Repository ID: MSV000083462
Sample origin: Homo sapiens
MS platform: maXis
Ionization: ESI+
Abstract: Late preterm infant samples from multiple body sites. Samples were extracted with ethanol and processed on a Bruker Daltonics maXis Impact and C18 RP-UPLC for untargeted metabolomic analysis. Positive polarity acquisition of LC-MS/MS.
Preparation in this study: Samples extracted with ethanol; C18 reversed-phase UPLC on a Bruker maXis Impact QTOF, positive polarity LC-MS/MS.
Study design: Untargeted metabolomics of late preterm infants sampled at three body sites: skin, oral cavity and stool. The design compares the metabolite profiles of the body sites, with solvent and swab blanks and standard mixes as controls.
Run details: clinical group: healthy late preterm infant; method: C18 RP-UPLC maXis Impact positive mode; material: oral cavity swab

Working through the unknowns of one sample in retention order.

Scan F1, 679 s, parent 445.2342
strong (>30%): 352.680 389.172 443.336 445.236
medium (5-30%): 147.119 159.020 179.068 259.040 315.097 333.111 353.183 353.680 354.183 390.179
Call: Best ion formula, uncertain: C20H39NaO7P+.

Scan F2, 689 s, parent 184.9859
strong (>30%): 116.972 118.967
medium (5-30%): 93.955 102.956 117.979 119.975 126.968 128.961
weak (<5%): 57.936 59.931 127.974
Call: Likely inorganic or metal-containing ion.

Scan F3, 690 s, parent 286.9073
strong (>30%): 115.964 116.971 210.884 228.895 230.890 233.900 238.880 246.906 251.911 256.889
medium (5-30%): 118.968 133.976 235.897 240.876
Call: Likely inorganic or metal-containing ion.

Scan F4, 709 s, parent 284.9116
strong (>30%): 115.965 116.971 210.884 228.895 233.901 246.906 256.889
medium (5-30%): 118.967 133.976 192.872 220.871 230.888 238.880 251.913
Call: Likely inorganic or metal-containing ion.

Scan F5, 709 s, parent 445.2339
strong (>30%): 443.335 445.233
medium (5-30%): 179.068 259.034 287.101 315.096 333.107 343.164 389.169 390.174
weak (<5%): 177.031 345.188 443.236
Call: Best ion formula, uncertain: C20H39NaO7P+.

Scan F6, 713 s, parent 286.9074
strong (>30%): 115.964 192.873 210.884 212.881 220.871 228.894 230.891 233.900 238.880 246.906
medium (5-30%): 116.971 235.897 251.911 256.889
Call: Likely inorganic or metal-containing ion.

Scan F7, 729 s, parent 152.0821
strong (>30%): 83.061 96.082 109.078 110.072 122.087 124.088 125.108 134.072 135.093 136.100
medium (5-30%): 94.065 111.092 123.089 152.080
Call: Ion C7H10N3O+, likely [M+H]+ of C7H9N3O; structure open. A better scan would help confirm this.
Ranked candidates for C7H11N3O2 [M+H-H2O]+: 1-Methyl-L-histidine, Cn1cnc(CC(N)C(=O)O)c1 (0.14) | not listed (0.86)
Peaks: m/z 152.080 C7H10N3O+ (precursor) | m/z 134.072 C7H8N3+ | m/z 124.088 C6H10N3+ | m/z 110.072 C5H8N3+ | m/z 109.078 C6H9N2+ | m/z 96.082 C6H10N+ | m/z 94.065 C6H8N+ | m/z 83.061 C4H7N2+

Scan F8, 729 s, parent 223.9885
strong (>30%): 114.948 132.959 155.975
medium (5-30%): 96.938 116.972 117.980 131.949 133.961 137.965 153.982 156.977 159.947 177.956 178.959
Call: Likely inorganic or metal-containing ion.

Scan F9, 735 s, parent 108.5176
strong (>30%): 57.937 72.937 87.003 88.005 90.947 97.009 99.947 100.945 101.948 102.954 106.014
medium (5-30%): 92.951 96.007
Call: Likely inorganic or metal-containing ion. A better scan would help confirm this.

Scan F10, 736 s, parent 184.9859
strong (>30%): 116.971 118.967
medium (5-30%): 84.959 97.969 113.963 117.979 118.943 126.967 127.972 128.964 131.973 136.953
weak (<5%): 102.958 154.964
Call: Likely inorganic or metal-containing ion.

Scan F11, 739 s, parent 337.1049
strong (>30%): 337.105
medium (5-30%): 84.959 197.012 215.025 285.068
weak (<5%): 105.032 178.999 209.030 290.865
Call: Best ion formula, uncertain: C18H18NaO5+. A better scan would help confirm this.

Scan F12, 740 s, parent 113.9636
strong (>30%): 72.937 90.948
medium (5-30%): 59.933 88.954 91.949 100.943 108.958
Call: Likely inorganic or metal-containing ion.

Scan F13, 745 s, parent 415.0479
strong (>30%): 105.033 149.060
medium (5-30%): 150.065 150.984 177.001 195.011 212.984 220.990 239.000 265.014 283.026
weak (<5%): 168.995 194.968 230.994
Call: Candidate ion formulas, none certain: C12H19N2O10S2+, score 0.12.

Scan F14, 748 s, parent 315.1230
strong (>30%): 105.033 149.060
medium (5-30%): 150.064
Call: [M+H]+ of C18H18O5; probably Diethylene glycol dibenzoate, O=C(OCCOCCOC(=O)c1ccccc1)c1ccccc1 or a near isomer.
Ranked candidates for C18H18O5 [M+H]+: Diethylene glycol dibenzoate, O=C(OCCOCCOC(=O)c1ccccc1)c1ccccc1 (0.42) | not listed (0.58)
Peaks: m/z 149.060 C9H9O2+ | m/z 105.033 C7H5O+
